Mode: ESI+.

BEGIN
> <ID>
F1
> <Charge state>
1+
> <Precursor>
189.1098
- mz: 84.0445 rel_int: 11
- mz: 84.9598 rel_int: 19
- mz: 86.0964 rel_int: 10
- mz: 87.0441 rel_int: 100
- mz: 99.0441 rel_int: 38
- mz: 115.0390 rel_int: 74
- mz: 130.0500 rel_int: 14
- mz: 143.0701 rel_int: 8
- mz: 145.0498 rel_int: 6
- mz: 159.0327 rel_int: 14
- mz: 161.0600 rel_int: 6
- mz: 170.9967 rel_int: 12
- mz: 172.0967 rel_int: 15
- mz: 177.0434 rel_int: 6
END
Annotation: By mass alone: 130.0500 C5H8NO3+, 115.0390 C5H7O3+, 86.0964 C5H12N+. No formula scored well. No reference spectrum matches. Retention time: 29 s.

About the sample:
Study organism: Homo sapiens
Instrument: Q Exactive
Run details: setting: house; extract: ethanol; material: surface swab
Dataset: Homechem LCMS data
Repository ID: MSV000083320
